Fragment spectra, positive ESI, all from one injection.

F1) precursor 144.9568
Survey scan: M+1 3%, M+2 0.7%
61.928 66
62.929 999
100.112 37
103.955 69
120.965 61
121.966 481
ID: Likely inorganic or metal-containing ion. Observed at 782 s. Collision energy 35.

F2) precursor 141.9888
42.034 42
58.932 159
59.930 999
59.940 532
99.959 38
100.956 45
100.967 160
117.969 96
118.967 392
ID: Likely inorganic or metal-containing ion. The spectrum may be mixed. Observed at 783 s. Collision energy 35.

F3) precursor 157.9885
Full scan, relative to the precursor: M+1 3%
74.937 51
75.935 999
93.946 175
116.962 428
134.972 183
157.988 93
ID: Likely inorganic or metal-containing ion. Observed at 784 s. Collision energy 35.

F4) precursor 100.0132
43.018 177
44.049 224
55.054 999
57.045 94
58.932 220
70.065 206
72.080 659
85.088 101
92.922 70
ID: Not annotated. Observed at 784 s. Collision energy 35.

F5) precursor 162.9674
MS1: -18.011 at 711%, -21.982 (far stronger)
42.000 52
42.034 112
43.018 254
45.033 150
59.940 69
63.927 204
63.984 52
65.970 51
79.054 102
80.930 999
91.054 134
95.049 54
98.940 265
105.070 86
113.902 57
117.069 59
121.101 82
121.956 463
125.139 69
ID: Not annotated. Observed at 784 s. Collision energy 35.

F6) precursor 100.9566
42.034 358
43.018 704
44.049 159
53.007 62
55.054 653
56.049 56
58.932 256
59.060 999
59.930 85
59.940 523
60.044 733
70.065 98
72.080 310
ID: Unassigned. The spectrum may be mixed. Observed at 784 s. Collision energy 35.

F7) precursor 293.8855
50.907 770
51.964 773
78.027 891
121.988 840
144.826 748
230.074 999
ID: Likely inorganic or metal-containing ion. Observed at 784 s. Collision energy 35.

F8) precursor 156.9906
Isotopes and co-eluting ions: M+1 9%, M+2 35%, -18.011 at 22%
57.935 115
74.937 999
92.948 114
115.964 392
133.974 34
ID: Likely inorganic or metal-containing ion. Observed at 785 s. Collision energy 35.

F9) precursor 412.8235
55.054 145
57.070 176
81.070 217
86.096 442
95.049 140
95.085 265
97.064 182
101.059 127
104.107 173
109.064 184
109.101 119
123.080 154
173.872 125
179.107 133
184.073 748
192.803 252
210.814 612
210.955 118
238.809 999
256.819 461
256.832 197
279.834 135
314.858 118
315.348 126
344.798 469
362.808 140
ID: Likely inorganic or metal-containing ion. A better scan would help confirm this. Observed at 785 s. Collision energy 35.

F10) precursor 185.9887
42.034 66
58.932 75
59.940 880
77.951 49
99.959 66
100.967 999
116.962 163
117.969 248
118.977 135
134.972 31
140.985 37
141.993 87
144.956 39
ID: Likely inorganic or metal-containing ion. The spectrum may be mixed. Observed at 786 s. Collision energy 35.

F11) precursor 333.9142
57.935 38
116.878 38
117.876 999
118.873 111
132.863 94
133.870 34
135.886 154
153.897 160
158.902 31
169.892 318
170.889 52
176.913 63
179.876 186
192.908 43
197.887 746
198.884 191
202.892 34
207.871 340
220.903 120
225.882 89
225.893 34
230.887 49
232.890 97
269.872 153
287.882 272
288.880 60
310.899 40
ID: Likely inorganic or metal-containing ion. Observed at 786 s. Collision energy 35.

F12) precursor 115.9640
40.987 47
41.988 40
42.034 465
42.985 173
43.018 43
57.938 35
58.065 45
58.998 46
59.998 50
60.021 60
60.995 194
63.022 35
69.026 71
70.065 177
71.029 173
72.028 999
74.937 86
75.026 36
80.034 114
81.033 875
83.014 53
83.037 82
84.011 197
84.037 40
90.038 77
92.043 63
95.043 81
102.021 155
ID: No confident match or formula. Observed at 787 s. Collision energy 35.

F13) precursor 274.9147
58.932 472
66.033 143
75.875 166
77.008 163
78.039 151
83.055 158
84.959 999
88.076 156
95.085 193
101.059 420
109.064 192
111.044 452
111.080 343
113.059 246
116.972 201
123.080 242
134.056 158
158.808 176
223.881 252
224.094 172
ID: Small ions: 66.033 C4H4N+. Observed at 787 s. Collision energy 35.

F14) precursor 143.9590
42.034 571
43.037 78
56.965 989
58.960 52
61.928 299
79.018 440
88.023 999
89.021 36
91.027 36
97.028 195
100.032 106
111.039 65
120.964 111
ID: Likely inorganic or metal-containing ion. A better scan would help confirm this. Observed at 787 s. Collision energy 35.

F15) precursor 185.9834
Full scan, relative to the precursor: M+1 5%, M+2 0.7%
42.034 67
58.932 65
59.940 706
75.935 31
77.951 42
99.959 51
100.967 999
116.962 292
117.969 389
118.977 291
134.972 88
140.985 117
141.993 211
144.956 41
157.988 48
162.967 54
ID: Likely inorganic or metal-containing ion. Observed at 788 s. Collision energy 35.

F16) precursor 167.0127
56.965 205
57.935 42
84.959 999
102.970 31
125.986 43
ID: Likely calcium adduct ion: CaC5H7N2O2+. Observed at 788 s. Collision energy 35.

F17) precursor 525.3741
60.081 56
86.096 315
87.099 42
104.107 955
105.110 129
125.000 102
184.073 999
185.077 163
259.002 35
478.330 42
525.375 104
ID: Composition C26H55NO7P+; not identified further. The selected precursor is its M+1 isotope peak. The spectrum may be mixed. Observed at 793 s. Collision energy 35.

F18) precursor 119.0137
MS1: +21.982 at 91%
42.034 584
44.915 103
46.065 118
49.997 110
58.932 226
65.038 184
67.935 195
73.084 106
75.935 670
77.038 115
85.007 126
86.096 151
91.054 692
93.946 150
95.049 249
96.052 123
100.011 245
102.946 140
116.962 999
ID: Small ions: 42.034 C2H4N+. Observed at 794 s. Collision energy 35.

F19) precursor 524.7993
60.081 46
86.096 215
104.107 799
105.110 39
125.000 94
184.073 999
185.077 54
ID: Likely multiply charged ion. This ion alone may not settle the call. The spectrum may be mixed. Observed at 794 s. Collision energy 35.

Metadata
Organism or sample type: Homo sapiens
Instrument: Thermo Orbitrap Fusion Lumos Tribrid
Study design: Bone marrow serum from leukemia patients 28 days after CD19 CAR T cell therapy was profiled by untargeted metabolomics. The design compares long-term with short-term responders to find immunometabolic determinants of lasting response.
Treatment: CD19 CAR T cell therapy
Clinical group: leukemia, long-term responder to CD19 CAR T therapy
Material: bone marrow serum
Method: reversed-phase positive
Time: day 28 after CAR T infusion
Study: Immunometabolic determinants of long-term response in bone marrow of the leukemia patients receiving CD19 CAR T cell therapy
